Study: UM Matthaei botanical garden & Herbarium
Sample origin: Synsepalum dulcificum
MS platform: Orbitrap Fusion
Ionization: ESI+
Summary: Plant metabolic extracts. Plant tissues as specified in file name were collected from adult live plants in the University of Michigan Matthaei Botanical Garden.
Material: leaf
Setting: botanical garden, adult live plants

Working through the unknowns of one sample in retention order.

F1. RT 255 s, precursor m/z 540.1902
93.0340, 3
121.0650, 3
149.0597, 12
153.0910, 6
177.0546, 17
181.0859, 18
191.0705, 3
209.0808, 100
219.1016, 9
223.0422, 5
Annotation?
Formula candidates: C19H35NNaO15+ 0.54; C25H34NO10S+ 0.42. The first would be C19H35NO15 as [M+Na]+. Assuming C19H35NNaO15+: peaks explained: 223.0422 C5H12NaO8+, 219.1016 C13H15O3+, 209.0808 C11H13O4+, 181.0859 C10H13O3+, 177.0546 C10H9O3+, 153.0910 C9H13O2+, 149.0597 C9H9O2+.

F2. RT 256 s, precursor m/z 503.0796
173.1329, 1
185.0421, 26 = C6H10NaO5+
340.0187, 5 = C15H9NaO8+•
341.0266, 21 = C15H10NaO8+
403.2609, 2
421.2738, 2
439.2847, 1
449.2691, 1
457.2931, 1
467.2807, 1
485.2910, 1
503.0796, 100 = C21H20NaO13+ (precursor)
Best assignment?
Tentatively Myricetin-3-O-galactoside, O=c1c(OC2OC(CO)C(O)C(O)C2O)c(-c2cc(O)c(O)c(O)c2)oc2cc(O)cc(O)c12 or a related isomer (C21H20O13, [M+Na]+). Class: Flavonoids. (p = 0.64).
Structure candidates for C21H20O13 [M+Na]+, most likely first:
  Myricetin-3-O-galactoside, O=c1c(OC2OC(CO)C(O)C(O)C2O)c(-c2cc(O)c(O)c(O)c2)oc2cc(O)cc(O)c12: 0.64
  none of these: 0.36

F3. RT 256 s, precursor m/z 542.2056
137.0596, 3
149.0596, 3
163.0750, 2
167.0701, 5 = C9H11O3+
177.0548, 5 = C10H9O3+
179.0708, 2
181.0860, 5 = C10H13O3+
193.0859, 24 = C11H13O3+
209.0810, 27 = C11H13O4+
211.0964, 100 = C11H15O4+
223.0421, 5 = C11H11O3S+
Annotation?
Tentative composition C25H36NO10S+. (p = 0.83)

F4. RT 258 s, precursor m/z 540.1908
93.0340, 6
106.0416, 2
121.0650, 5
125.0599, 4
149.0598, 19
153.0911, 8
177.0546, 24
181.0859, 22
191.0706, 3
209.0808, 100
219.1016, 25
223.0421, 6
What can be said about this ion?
Formula candidates: C25H34NO10S+ 0.37. Small ions: 121.0650 C8H9O+, 93.0340 C6H5O+.

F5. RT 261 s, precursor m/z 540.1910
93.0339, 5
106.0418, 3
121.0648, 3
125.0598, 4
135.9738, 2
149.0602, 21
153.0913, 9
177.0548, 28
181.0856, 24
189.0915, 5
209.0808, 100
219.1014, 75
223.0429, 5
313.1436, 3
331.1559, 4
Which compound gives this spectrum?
Formula candidates: C25H34NO10S+ 0.16. Small ions: 153.0913 C9H13O2+.

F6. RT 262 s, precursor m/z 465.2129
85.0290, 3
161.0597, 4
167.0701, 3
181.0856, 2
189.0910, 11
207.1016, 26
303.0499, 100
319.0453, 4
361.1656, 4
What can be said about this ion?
Tentative composition C25H29N4O5+. A better scan would help confirm this.

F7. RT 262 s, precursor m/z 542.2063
149.0597, 3
167.0702, 4
177.0546, 6 = C10H9O3+
181.0858, 5 = C10H13O3+
193.0860, 27 = C11H13O3+
209.0808, 28 = C11H13O4+
211.0964, 100 = C11H15O4+
What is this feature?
Tentative composition C25H36NO10S+. (p = 0.83)

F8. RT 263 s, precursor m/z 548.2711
85.0290, 9 = C4H5O2+
95.0861, 10 = C7H11+
109.1016, 9 = C8H13+
119.0857, 10 = C9H11+
121.1015, 11 = C9H13+
133.1013, 28 = C10H13+
147.1171, 12 = C11H15+
175.1481, 80 = C13H19+
193.1590, 9 = C13H21O+
203.0553, 9 = C8H11O6+
211.0603, 10 = C10H11O5+
215.0551, 27 = C9H11O6+
225.1129, 8 = C12H17O4+
229.0704, 33 = C10H13O6+
243.0869, 11 = C11H15O6+
257.1021, 15 = C12H17O6+
271.1180, 37 = C13H19O6+
351.1800, 100 = C19H27O6+
Annotation?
Likely formula C25H38O12 ([M+NH4]+, ion C25H42NO12+). (p = 0.90)

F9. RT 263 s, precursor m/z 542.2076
149.0599, 4 = C9H9O2+
167.0704, 4
177.0547, 7 = C10H9O3+
179.0708, 2
181.0861, 6 = C10H13O3+
193.0860, 25 = C11H13O3+
209.0808, 29 = C11H13O4+
211.0965, 100 = C11H15O4+
223.0426, 3
Identity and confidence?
Tentative composition C25H36NO10S+. (p = 0.83)

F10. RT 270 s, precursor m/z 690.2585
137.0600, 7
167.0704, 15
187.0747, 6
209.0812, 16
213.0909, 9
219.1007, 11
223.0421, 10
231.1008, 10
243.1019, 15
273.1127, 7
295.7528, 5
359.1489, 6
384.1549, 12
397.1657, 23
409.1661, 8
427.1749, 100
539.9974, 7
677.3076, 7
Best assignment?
Composition C28H45NNaO17+; not identified further. Another ion of the same compound would help confirm this.

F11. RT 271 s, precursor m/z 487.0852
71.0498, 2
169.0473, 19 = C6H10NaO4+
178.1196, 2
185.0416, 17 = C6H10NaO5+
324.0234, 3
325.0306, 9
341.0269, 94 = C15H10NaO8+
359.0361, 2
472.9333, 2
487.0855, 100 = C21H20NaO12+ (precursor)
Best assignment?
[M+Na]+ of C21H20O12; probably Myricitrin, CC1OC(Oc2c(-c3cc(O)c(O)c(O)c3)oc3cc(O)cc(O)c3c2=O)C(O)C(O)C1O or a near isomer. Class: Flavonoids. (p = 0.81).
Structure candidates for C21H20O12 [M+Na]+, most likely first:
  Myricitrin, CC1OC(Oc2c(-c3cc(O)c(O)c(O)c3)oc3cc(O)cc(O)c3c2=O)C(O)C(O)C1O: 0.81
  none of these: 0.19

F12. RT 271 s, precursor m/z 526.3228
69.0341, 17 = C4H5O+
85.0290, 30 = C4H5O2+
87.0444, 25 = C4H7O2+
97.0290, 31 = C5H5O2+
109.1017, 11 = C8H13+
115.0393, 100 = C5H7O3+
123.1171, 20 = C9H15+
127.0392, 12 = C6H7O3+
133.0497, 83 = C5H9O4+
137.1319, 9 = C10H17+
145.0499, 42 = C6H9O4+
150.0762, 8 = C5H12NO4+
163.0601, 16 = C6H11O5+
177.1634, 7 = C13H21+
179.1793, 50 = C13H23+
195.1744, 6 = C13H23O+
197.1899, 39 = C13H25O+
241.0704, 7 = C11H13O6+
Identity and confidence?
Tentatively CC(O)CCC1C(C)CC(OC2OC(COC3OCC(O)(CO)C3O)C(O)C(O)C2O)CC1(C)C or a related isomer (C24H44O11, [M+NH4]+). (p = 0.51)

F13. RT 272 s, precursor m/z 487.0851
185.0421, 27 = C6H10NaO5+
324.0237, 5 = C15H9NaO7+•
325.0317, 17 = C15H10NaO7+
341.0261, 2 = C15H10NaO8+
487.0847, 100 = C21H20NaO12+ (precursor)
Best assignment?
Tentatively Hyperoside, O=c1c(OC2OC(CO)C(O)C(O)C2O)c(-c2ccc(O)c(O)c2)oc2cc(O)cc(O)c12 or a related isomer (C21H20O12, [M+Na]+). Class: Flavonoids. (p = 0.65).
Structure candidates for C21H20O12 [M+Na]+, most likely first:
  Hyperoside, O=c1c(OC2OC(CO)C(O)C(O)C2O)c(-c2ccc(O)c(O)c2)oc2cc(O)cc(O)c12: 0.65
  Isoquercitroside, O=c1c(OC2OC(C(O)CO)C(O)C2O)c(-c2ccc(O)c(O)c2)oc2cc(O)cc(O)c12: 0.08
  none of these: 0.27

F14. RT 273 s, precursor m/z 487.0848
185.0421, 25 = C6H10NaO5+
324.0239, 5 = C15H9NaO7+•
325.0316, 15 = C15H10NaO7+
487.0846, 100 = C21H20NaO12+ (precursor)
What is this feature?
Tentatively Hyperoside, O=c1c(OC2OC(CO)C(O)C(O)C2O)c(-c2ccc(O)c(O)c2)oc2cc(O)cc(O)c12 or a related isomer (C21H20O12, [M+Na]+). Class: Flavonoids. (p = 0.65).
Structure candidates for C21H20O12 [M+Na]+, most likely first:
  Hyperoside, O=c1c(OC2OC(CO)C(O)C(O)C2O)c(-c2ccc(O)c(O)c2)oc2cc(O)cc(O)c12: 0.65
  Isoquercitroside, O=c1c(OC2OC(C(O)CO)C(O)C2O)c(-c2ccc(O)c(O)c2)oc2cc(O)cc(O)c12: 0.08
  none of these: 0.27

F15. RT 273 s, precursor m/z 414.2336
57.0344, 5 = C3H5O+
61.0293, 4
69.0345, 6 = C4H5O+
73.0291, 12 = C3H5O2+
85.0289, 90 = C4H5O2+
91.0397, 7 = C3H7O3+
97.0289, 33 = C5H5O2+
109.0291, 4
115.0392, 18 = C5H7O3+
127.0391, 44 = C6H7O3+
132.0659, 4
133.0496, 31 = C5H9O4+
145.0496, 100 = C6H9O4+
150.0770, 6 = C5H12NO4+
163.0601, 37 = C6H11O5+
207.1593, 6 = C10H23O4+
241.0711, 3
259.0818, 4
Best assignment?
Tentatively hexyl 6-O-pentopyranosylhexopyranoside, CCCCCCOC1OC(COC2OCC(O)C(O)C2O)C(O)C(O)C1O or a related isomer (C17H32O10, [M+NH4]+). Class: Fatty Acyls. A better scan would help confirm this. (p = 0.52).
Structure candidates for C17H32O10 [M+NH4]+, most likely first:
  hexyl 6-O-pentopyranosylhexopyranoside, CCCCCCOC1OC(COC2OCC(O)C(O)C2O)C(O)C(O)C1O: 0.38
  1-Hexanol arabinosylglucoside, CCCCCCOC1OC(COC2OC(CO)C(O)C2O)C(O)C(O)C1O: 0.08
  none of these: 0.54

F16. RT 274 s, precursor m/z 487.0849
133.1018, 1
175.1487, 1
185.0421, 18 = C6H10NaO5+
324.0237, 5 = C15H9NaO7+•
325.0318, 20 = C15H10NaO7+
423.3224, 1
487.0847, 100 = C21H20NaO12+ (precursor)
Annotation?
Tentatively Hyperoside, O=c1c(OC2OC(CO)C(O)C(O)C2O)c(-c2ccc(O)c(O)c2)oc2cc(O)cc(O)c12 or a related isomer (C21H20O12, [M+Na]+). Class: Flavonoids. (p = 0.65).
Structure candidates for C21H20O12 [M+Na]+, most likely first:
  Hyperoside, O=c1c(OC2OC(CO)C(O)C(O)C2O)c(-c2ccc(O)c(O)c2)oc2cc(O)cc(O)c12: 0.65
  Isoquercitroside, O=c1c(OC2OC(C(O)CO)C(O)C2O)c(-c2ccc(O)c(O)c2)oc2cc(O)cc(O)c12: 0.08
  none of these: 0.27

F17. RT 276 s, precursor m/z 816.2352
71.0499, 14 = C4H7O+
85.0291, 27 = C4H5O2+
128.0713, 6 = C6H10NO2+
130.0652, 42 = C9H8N+
144.0789, 7
156.0817, 11 = C11H10N+
172.0760, 28 = C11H10NO+
174.0915, 30 = C11H12NO+
190.0864, 61 = C11H12NO2+
231.7748, 8
331.0420, 40
332.0433, 8
361.0539, 9
373.0541, 12
375.0704, 19 = C18H15O9+
391.0663, 100 = C18H15O10+
508.1243, 39 = C26H22NO10+
630.2858, 8
Best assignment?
Tentative composition C38H42NO19+. Another ion of the same compound would help confirm this. (p = 0.50)

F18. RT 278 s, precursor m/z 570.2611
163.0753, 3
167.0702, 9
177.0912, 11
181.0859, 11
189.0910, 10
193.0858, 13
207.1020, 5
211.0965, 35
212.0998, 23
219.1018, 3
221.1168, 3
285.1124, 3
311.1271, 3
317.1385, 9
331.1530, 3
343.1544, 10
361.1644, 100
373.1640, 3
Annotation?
Formula candidates: C33H36N3O6+ 0.17.

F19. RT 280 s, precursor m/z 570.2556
167.0704, 8 = C9H11O3+
175.0757, 2
177.0910, 100 = C11H13O2+
181.0856, 9 = C10H13O3+
189.0910, 7 = C12H13O2+
193.0861, 64 = C11H13O3+
195.1015, 5 = C11H15O3+
207.1014, 2
221.1171, 22 = C13H17O3+
285.1127, 3
315.1226, 2
317.1384, 7 = C18H21O5+
341.1401, 4
343.1537, 7 = C20H23O5+
361.1646, 30 = C20H25O6+
373.1649, 3
What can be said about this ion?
Tentatively COc1cc(C2Oc3c(OC)cc(CCCO)cc3C2COC2OC(CO)C(O)C(O)C2O)cc(OC)c1O or a related isomer (C27H36O12, [M+NH4]+). Class: 2-arylbenzofuran flavonoids. (p = 0.52).
Structure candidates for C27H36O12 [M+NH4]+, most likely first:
  COc1cc(C2Oc3c(OC)cc(CCCO)cc3C2COC2OC(CO)C(O)C(O)C2O)cc(OC)c1O: 0.25
  none of these: 0.75

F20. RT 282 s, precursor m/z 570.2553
106.0289, 3
124.0394, 4
167.0706, 12 = C9H11O3+
177.0910, 100 = C11H13O2+
181.0862, 11 = C10H13O3+
189.0909, 8 = C12H13O2+
193.0861, 71 = C11H13O3+
195.1021, 5 = C11H15O3+
207.1021, 5 = C12H15O3+
221.1173, 28 = C13H17O3+
268.0821, 9 = C12H14NO6+
285.1122, 4
303.0504, 8 = C15H11O7+
317.1389, 6 = C18H21O5+
341.1401, 2
343.1534, 5 = C20H23O5+
361.1643, 39 = C20H25O6+
373.1648, 5 = C21H25O6+
Best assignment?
Tentatively COc1cc(C2Oc3c(OC)cc(CCCO)cc3C2COC2OC(CO)C(O)C(O)C2O)cc(OC)c1O or a related isomer (C27H36O12, [M+NH4]+). Class: 2-arylbenzofuran flavonoids. (p = 0.52).
Structure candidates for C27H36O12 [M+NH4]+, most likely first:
  COc1cc(C2Oc3c(OC)cc(CCCO)cc3C2COC2OC(CO)C(O)C(O)C2O)cc(OC)c1O: 0.25
  none of these: 0.75

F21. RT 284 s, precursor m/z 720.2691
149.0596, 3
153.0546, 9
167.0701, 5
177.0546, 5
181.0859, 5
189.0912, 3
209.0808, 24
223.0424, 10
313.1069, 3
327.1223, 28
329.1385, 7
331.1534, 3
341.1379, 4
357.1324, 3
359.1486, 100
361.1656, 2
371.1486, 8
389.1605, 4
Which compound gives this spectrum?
Formula candidates: C29H47NNaO18+ 0.23. Small ions: 153.0546 C8H9O3+.

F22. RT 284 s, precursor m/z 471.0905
85.0290, 1
100.1124, 2
125.0955, 1
173.1322, 1
185.0420, 25 = C6H10NaO5+
308.0294, 6 = C15H9NaO6+•
309.0367, 16 = C15H10NaO6+
453.3023, 1
471.0899, 100 = C21H20NaO11+ (precursor)
Annotation?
[M+Na]+ of C21H20O11; probably Kaempferol-3-O-glucoside, O=c1c(OC2OC(CO)C(O)C(O)C2O)c(-c2ccc(O)cc2)oc2cc(O)cc(O)c12 or a near isomer. (p = 0.81).
Structure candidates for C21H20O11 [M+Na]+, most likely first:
  Kaempferol-3-O-glucoside, O=c1c(OC2OC(CO)C(O)C(O)C2O)c(-c2ccc(O)cc2)oc2cc(O)cc(O)c12: 0.81
  kaempferol 3-O-glucofuranoside, O=c1c(OC2OC(C(O)CO)C(O)C2O)c(-c2ccc(O)cc2)oc2cc(O)cc(O)c12: 0.04
  none of these: 0.15

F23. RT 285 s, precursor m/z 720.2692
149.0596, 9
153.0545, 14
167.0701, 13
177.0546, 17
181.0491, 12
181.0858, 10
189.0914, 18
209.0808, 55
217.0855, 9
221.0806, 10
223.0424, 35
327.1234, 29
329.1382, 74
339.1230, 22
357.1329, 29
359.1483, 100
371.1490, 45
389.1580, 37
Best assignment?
Formula candidates: C29H47NNaO18+ 0.23; C24H51NO21P+ 0.09. Small ions: 153.0545 C8H9O3+.

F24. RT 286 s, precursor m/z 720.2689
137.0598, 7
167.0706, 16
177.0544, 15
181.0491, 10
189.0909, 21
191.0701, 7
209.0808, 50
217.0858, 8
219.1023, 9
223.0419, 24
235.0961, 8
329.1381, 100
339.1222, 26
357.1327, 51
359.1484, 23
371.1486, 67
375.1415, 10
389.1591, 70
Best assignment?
Formula candidates: C29H47NNaO18+ 0.17; C24H51NO21P+ 0.08. Small ions: 167.0706 C9H11O3+.

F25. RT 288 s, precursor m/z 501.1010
185.0421, 27 = C6H10NaO5+
338.0396, 9 = C16H11NaO7+•
339.0475, 16 = C16H12NaO7+
419.2965, 1
437.3087, 1
455.3201, 1
483.3124, 1
501.1005, 100 = C22H22NaO12+ (precursor)
Best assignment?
Tentatively Isorhamnetin-3-O-glucoside, COc1cc(-c2oc3cc(O)cc(O)c3c(=O)c2OC2OC(CO)C(O)C(O)C2O)ccc1O or a related isomer (C22H22O12, [M+Na]+). Class: Flavonoids. (p = 0.65).
Structure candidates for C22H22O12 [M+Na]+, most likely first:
  Isorhamnetin-3-O-glucoside, COc1cc(-c2oc3cc(O)cc(O)c3c(=O)c2OC2OC(CO)C(O)C(O)C2O)ccc1O: 0.65
  Rhamnetin 3-galactoside, COc1cc(O)c2c(=O)c(OC3OC(CO)C(O)C(O)C3O)c(-c3ccc(O)c(O)c3)oc2c1: 0.20
  none of these: 0.15
